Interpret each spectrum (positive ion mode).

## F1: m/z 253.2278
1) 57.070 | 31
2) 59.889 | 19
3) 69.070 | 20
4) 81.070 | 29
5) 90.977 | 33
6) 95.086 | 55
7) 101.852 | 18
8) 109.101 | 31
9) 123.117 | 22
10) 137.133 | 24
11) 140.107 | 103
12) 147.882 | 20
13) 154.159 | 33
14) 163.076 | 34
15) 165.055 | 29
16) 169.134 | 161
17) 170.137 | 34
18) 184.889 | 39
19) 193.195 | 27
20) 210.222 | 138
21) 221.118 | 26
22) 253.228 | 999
Neutral losses: HNCO to 210.222. Best ion formula, uncertain: C15H29N2O+. Observed at 5.1 min.

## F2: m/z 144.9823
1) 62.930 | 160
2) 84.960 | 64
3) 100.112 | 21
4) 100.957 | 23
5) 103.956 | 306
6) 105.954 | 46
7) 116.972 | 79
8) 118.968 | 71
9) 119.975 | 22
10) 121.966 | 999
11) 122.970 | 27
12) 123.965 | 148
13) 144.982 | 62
Reads as inorganic or metal-containing ion. Observed at 5.1 min.

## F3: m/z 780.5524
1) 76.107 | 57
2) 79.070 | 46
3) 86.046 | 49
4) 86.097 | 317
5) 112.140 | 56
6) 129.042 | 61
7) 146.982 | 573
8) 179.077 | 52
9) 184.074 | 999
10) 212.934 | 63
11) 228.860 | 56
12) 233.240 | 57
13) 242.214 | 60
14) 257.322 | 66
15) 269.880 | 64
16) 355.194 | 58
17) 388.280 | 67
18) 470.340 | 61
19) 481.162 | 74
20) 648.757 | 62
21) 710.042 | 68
Best ion formula, uncertain: C42H80NNaO8P+. A better scan would help confirm this. Observed at 5.1 min.

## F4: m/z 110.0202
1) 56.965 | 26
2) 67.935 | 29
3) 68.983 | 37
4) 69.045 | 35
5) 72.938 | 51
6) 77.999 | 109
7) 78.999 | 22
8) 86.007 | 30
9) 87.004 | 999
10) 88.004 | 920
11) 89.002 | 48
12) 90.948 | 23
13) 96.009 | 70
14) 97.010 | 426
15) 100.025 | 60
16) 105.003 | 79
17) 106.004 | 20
Reads as magnesium adduct ion (MgC2H4N3O+). Observed at 5.1 min.

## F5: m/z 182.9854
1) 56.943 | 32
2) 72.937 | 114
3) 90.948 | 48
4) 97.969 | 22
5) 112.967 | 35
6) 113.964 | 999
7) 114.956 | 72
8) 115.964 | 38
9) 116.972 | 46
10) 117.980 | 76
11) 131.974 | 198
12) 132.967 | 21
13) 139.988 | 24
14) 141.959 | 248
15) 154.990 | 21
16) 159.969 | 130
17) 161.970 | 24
Reads as inorganic or metal-containing ion. Observed at 5.1 min.

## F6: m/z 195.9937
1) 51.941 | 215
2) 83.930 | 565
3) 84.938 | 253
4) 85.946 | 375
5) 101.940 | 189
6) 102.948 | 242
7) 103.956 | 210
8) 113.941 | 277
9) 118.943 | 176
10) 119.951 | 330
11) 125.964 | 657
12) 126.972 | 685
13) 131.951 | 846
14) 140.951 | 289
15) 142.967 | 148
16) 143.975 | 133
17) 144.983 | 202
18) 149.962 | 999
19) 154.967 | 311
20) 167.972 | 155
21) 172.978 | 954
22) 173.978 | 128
Reads as inorganic or metal-containing ion. Observed at 5.2 min.

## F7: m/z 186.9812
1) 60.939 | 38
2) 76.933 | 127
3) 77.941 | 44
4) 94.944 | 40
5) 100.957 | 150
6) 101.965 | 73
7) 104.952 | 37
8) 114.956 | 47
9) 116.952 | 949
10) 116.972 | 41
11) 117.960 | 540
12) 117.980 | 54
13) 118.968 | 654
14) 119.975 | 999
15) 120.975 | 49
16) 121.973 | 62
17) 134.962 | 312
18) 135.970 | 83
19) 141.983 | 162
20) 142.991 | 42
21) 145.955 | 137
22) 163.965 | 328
Reads as inorganic or metal-containing ion. Observed at 5.2 min.

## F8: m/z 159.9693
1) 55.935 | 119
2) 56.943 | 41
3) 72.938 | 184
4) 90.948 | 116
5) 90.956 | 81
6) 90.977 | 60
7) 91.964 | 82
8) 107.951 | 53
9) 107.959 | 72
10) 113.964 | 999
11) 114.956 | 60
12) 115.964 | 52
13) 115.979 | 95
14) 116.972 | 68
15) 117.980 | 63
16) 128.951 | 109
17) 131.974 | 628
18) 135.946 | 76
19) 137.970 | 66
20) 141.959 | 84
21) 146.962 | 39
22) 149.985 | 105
Reads as inorganic or metal-containing ion. Observed at 5.2 min.

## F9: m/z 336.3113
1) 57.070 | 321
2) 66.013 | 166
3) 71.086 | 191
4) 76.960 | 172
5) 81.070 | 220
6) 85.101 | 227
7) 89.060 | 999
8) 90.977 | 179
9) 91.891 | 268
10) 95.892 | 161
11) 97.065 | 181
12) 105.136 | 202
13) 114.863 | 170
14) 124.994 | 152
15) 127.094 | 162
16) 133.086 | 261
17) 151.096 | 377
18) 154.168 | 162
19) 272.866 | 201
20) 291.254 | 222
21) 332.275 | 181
Neutral losses: C2H7N to 291.254. [M+NH4]+ of C18H38O4; probably Triethylene Glycol Monododecyl Ether, CCCCCCCCCCCCOCCOCCOCCO or a near isomer. Observed at 5.2 min.
Chance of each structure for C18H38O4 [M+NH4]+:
- Triethylene Glycol Monododecyl Ether, CCCCCCCCCCCCOCCOCCOCCO, p=0.81
- not listed, p=0.19

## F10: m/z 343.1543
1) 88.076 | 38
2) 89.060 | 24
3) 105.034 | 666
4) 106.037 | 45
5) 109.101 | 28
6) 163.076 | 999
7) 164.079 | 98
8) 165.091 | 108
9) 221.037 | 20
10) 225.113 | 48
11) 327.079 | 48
Tentatively Di(propylene glycol) dibenzoate, CC(COCC(C)OC(=O)c1ccccc1)OC(=O)c1ccccc1 (C20H22O5, [M+H]+). Observed at 5.3 min.
Chance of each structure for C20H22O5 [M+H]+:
- Di(propylene glycol) dibenzoate, CC(COCC(C)OC(=O)c1ccccc1)OC(=O)c1ccccc1, p=0.60
- 2-(2-benzoyloxypropoxy)propyl benzoate, CC(COC(=O)c1ccccc1)OCC(C)OC(=O)c1ccccc1, p=0.11
- 3-(3-benzoyloxypropoxy)propyl benzoate, O=C(OCCCOCCCOC(=O)c1ccccc1)c1ccccc1, p=0.10
- 2-(1-benzoyloxypropan-2-yloxy)propyl benzoate, CC(COC(=O)c1ccccc1)OC(C)COC(=O)c1ccccc1, p=0.09
- not listed, p=0.10

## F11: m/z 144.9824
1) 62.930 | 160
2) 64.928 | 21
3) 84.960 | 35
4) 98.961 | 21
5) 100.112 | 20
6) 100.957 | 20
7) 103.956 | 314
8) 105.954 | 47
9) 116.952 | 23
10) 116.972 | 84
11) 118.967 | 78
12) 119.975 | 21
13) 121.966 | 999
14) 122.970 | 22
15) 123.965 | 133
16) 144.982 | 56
Reads as inorganic or metal-containing ion. Observed at 5.3 min.

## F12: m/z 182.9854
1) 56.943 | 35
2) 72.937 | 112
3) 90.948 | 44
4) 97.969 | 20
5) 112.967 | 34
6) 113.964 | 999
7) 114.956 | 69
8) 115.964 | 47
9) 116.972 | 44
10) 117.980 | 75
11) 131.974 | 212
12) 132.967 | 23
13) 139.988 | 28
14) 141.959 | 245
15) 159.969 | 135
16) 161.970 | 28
Reads as inorganic or metal-containing ion. Observed at 5.3 min.

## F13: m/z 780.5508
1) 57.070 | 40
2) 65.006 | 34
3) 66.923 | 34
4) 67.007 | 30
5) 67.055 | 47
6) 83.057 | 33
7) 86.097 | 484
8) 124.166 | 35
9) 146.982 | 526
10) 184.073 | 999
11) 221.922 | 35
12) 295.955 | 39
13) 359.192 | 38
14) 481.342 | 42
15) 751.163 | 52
Likely the lipid PC 36:5 (C44H78NO8P, [M+H]+). Observed at 5.3 min.

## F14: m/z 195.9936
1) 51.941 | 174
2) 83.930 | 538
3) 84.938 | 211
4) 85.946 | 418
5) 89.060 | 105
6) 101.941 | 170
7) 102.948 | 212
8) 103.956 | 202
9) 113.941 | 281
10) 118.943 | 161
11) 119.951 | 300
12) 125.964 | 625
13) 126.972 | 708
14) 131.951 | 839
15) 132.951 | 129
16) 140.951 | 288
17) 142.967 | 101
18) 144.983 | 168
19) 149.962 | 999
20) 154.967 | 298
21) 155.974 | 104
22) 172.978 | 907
Reads as inorganic or metal-containing ion. Observed at 5.3 min.

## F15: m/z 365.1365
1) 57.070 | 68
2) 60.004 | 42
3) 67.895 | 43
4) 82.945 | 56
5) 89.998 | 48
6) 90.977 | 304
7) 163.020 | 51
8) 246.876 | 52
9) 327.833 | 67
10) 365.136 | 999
The ion is C20H22NaO5+. This ion alone may not settle the call. Observed at 5.4 min.

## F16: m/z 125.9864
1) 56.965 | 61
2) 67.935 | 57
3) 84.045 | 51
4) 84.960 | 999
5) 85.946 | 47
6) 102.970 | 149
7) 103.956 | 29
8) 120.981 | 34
Reads as calcium adduct ion (CaC3H4NO2+). Observed at 5.4 min.

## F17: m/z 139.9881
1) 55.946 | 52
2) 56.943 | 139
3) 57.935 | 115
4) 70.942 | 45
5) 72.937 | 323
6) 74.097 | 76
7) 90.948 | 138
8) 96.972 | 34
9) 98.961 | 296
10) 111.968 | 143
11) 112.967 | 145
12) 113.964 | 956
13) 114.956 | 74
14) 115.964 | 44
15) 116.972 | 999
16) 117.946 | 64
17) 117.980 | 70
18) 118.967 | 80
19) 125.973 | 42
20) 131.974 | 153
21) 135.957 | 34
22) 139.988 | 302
Reads as inorganic or metal-containing ion. Observed at 5.4 min.

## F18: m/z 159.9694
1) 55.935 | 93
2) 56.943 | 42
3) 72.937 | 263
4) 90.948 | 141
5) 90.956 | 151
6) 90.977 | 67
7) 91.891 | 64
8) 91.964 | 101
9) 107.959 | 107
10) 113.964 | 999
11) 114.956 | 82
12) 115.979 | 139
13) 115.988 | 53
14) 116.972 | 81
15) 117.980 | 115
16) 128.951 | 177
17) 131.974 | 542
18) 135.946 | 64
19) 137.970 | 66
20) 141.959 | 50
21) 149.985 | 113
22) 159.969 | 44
Reads as inorganic or metal-containing ion. Observed at 5.4 min.

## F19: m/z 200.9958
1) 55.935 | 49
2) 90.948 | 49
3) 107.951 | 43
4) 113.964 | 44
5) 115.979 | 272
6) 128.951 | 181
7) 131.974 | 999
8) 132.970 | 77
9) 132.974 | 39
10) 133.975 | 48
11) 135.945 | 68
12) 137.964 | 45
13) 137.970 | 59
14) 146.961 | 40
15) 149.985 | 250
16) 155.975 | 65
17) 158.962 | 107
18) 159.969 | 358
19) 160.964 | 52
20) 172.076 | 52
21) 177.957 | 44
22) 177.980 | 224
Reads as inorganic or metal-containing ion. Observed at 5.4 min.

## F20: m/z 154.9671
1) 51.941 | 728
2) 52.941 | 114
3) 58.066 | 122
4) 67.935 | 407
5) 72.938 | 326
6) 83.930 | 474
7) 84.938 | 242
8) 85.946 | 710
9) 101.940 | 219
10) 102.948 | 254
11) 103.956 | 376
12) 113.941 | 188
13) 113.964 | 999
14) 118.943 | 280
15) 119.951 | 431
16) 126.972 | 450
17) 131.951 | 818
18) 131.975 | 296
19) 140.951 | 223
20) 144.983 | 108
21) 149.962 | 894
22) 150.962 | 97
Reads as inorganic or metal-containing ion. Observed at 5.4 min.

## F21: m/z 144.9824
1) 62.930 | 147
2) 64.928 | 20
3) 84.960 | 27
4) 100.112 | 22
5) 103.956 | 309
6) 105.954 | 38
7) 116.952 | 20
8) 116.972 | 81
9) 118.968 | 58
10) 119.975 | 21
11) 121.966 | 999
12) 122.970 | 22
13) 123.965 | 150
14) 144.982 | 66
Reads as inorganic or metal-containing ion. Observed at 5.5 min.

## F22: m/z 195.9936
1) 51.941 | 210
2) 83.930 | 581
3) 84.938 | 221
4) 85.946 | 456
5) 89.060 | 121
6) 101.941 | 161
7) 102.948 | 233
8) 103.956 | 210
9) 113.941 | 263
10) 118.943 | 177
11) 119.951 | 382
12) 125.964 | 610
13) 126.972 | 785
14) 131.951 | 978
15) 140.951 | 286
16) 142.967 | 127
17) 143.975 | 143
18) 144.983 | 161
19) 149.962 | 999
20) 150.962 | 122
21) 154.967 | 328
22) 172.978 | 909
Reads as inorganic or metal-containing ion. Observed at 5.5 min.

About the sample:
Mass spectrometer: Q Exactive
Method: C18 positive mode DDA Q Exactive
Run type: blank
Dataset: Maternal Infant Mouse Antibiotics
Accession: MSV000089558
